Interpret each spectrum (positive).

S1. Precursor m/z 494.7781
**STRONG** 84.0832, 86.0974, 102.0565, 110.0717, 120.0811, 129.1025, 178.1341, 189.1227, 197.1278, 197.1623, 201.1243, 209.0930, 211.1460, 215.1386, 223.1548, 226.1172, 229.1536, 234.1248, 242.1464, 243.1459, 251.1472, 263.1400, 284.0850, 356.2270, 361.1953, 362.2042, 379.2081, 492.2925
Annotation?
Fragments with one fitting formula: 129.1025 C6H13N2O+, 120.0811 C8H10N+. Retention 4.1 min.

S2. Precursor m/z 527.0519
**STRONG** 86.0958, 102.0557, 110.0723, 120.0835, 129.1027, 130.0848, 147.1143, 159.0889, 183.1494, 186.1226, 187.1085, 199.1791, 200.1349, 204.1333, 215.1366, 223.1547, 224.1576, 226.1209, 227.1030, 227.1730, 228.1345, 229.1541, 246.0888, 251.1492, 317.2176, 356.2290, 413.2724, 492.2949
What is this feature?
Fragments with one fitting formula: 129.1027 C6H13N2O+, 86.0958 C5H12N+. Retention 4.0 min.

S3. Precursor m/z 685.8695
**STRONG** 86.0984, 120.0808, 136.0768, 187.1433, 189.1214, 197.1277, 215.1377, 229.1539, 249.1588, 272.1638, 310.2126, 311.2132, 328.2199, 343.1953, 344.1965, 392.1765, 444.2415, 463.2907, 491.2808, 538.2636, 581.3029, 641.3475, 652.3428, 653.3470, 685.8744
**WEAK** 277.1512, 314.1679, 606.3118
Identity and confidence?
Fragments with one fitting formula: 120.0808 C8H10N+. Retention 4.0 min.

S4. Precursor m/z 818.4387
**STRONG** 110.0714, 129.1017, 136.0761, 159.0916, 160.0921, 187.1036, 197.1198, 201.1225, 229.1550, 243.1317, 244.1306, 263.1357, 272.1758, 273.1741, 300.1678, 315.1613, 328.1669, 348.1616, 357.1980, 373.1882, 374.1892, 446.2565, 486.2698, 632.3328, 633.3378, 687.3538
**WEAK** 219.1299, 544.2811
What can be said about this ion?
Fragments with one fitting formula: 159.0916 C10H11N2+, 136.0761 C8H10NO+, 129.1017 C6H13N2O+, 110.0714 C5H8N3+. Retention 4.1 min.

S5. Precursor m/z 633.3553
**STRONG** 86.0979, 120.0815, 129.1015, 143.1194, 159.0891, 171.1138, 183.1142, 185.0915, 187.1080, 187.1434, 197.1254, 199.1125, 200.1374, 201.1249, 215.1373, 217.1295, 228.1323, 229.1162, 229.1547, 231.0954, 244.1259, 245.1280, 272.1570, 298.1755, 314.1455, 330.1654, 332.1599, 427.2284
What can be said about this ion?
Not annotated. Retention 4.0 min.

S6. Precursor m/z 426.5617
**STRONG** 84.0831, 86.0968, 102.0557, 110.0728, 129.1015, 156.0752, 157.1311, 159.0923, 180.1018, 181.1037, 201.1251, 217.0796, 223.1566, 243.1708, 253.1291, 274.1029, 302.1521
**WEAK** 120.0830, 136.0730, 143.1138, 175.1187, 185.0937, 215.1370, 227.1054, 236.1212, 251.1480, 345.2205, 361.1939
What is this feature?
Fragments with one fitting formula: 86.0968 C5H12N+. Retention 4.0 min.

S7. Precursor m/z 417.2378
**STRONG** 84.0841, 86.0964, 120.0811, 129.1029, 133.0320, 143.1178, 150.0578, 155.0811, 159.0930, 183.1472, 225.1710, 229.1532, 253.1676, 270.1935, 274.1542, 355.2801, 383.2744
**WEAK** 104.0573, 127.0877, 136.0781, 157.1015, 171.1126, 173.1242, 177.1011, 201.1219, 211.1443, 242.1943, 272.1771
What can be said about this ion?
Fragments with one fitting formula: 171.1126 C8H15N2O2+, 157.1015 C12H13+, 155.0811 C7H11N2O2+, 143.1178 C7H15N2O+, 120.0811 C8H10N+, 86.0964 C5H12N+. Retention 4.0 min.

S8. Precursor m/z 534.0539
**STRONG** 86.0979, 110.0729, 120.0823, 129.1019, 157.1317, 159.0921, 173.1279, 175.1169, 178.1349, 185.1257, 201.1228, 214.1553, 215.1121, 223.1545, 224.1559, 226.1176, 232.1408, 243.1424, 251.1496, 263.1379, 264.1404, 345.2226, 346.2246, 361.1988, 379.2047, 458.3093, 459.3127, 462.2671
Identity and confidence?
Fragments with one fitting formula: 159.0921 C10H11N2+, 129.1019 C6H13N2O+. Retention 4.0 min.

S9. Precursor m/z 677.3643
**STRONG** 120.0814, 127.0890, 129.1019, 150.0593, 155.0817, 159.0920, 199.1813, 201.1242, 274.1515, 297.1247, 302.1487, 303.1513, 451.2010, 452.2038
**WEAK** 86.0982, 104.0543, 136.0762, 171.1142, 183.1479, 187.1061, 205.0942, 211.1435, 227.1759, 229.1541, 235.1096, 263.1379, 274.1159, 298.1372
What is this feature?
C33H53N6O7S+; most likely C33H52N6O7S as [M+H]+. No structure assigned. Retention 4.1 min.
Fragment ions: 120.0814 C8H10N+; 129.1019 C6H13N2O+; 136.0762 C8H10NO+; 155.0817 C7H11N2O2+; 159.0920 C10H11N2+; 211.1435 C11H19N2O2+; 227.1759 C12H23N2O2+; 229.1541 C11H21N2O3+; 263.1379 C14H19N2O3+; 274.1515 C10H20N5O4+; 298.1372 C17H20N3S+; 451.2010 C21H31N4O5S+

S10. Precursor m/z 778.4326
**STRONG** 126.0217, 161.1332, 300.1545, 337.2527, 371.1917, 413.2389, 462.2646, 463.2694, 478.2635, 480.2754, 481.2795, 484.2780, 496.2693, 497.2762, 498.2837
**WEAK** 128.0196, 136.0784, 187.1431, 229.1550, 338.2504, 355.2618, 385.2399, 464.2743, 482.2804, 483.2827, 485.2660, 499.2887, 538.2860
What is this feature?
Ion formula probably C41H64NO13+. Retention 4.4 min.
Fragment ions: 128.0196 CH6NO6+; 161.1332 C12H17+; 337.2527 C24H33O+; 355.2618 C24H35O2+; 371.1917 C15H31O10+; 413.2389 C18H37O10+; 463.2694 C26H39O7+; 478.2635 C22H40NO10+; 480.2754 C29H38NO5+; 496.2693 C29H38NO6+; 497.2762 C29H39NO6+•; 498.2837 C29H40NO6+; 538.2860 C24H44NO12+

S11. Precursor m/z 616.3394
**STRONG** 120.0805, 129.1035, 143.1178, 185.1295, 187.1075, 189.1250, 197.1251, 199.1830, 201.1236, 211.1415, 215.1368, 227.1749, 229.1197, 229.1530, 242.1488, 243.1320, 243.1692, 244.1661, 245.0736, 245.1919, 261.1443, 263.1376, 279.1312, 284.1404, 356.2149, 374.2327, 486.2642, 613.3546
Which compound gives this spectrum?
Fragments with one fitting formula: 143.1178 C7H15N2O+, 120.0805 C8H10N+. Retention 4.1 min.

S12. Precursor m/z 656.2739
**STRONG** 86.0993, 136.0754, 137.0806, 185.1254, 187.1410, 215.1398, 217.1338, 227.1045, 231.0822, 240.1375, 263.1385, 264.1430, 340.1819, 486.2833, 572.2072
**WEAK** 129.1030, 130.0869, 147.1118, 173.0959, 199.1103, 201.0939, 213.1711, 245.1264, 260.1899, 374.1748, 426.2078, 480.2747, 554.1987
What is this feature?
Fragments with one fitting formula: 136.0754 C8H10NO+. Retention 4.4 min.

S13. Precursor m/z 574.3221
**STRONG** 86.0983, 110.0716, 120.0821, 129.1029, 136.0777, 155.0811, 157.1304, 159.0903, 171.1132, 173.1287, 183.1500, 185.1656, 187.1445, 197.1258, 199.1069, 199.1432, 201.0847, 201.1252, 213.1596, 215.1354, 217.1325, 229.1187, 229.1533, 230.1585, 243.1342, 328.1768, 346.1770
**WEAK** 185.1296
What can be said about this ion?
Fragments with one fitting formula: 173.1287 C8H17N2O2+, 171.1132 C8H15N2O2+, 155.0811 C7H11N2O2+. Retention 4.0 min.

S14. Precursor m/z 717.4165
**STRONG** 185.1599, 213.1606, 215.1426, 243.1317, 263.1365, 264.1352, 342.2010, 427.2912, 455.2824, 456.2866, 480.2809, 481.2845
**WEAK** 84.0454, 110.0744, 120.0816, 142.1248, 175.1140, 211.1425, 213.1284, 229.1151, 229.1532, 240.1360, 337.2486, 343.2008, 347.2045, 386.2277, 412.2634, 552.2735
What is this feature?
C36H57N6O9+; most likely C36H56N6O9 as [M+H]+. No structure assigned. Retention 4.3 min.
Fragment ions: 120.0816 C8H10N+; 215.1426 C15H19O+; 243.1317 C9H17N5O3+•; 264.1352 C15H20O4+•; 337.2486 C19H33N2O3+; 343.2008 C20H27N2O3+; 386.2277 C18H32N3O6+; 455.2824 C17H39N6O8+; 480.2809 C23H38N5O6+; 481.2845 C20H41N4O9+

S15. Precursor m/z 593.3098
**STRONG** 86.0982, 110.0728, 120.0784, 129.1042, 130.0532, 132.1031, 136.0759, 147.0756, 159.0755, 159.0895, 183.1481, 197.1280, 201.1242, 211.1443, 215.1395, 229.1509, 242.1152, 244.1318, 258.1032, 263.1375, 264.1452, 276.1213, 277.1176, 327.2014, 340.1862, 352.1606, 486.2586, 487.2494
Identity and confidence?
Fragments with one fitting formula: 147.0756 C5H11N2O3+, 136.0759 C8H10NO+. Retention 4.1 min.

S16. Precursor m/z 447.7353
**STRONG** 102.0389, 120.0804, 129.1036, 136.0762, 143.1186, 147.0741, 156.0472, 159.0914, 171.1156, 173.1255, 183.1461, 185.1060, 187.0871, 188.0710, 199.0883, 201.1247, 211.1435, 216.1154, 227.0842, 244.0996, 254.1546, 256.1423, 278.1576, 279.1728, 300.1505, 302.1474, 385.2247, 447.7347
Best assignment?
Fragments with one fitting formula: 159.0914 C10H11N2+, 120.0804 C8H10N+. Retention 4.1 min.

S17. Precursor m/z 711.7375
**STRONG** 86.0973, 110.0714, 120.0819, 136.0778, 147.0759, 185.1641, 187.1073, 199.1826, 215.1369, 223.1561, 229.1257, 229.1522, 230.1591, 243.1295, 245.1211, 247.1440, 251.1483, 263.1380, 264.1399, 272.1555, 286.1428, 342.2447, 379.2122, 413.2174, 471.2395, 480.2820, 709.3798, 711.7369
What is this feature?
Fragments with one fitting formula: 147.0759 C5H11N2O3+, 110.0714 C5H8N3+. Retention 4.0 min.

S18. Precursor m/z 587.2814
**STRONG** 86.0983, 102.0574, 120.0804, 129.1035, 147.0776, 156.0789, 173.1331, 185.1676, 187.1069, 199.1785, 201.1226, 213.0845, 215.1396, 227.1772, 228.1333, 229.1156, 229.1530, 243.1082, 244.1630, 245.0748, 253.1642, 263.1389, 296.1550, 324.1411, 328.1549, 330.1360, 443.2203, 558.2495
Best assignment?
Fragments with one fitting formula: 120.0804 C8H10N+. Retention 4.0 min.

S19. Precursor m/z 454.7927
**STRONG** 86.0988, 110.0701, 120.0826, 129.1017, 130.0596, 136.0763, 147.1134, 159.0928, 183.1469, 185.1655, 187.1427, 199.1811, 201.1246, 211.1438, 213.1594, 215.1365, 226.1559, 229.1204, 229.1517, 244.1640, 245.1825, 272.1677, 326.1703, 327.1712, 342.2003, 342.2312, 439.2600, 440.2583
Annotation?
No confident match or formula. Retention 4.0 min.

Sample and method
Species: Mus musculus
Instrument: maXis 4G
Preparation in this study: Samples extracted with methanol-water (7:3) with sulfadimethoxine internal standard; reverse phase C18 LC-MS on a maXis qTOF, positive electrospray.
Treatment: glycocholic acid gavage
Extract: methanol-water (7:3)
Material: duodenum
Data set: Bile acids gavage experiment
Tags: bile acids, mice
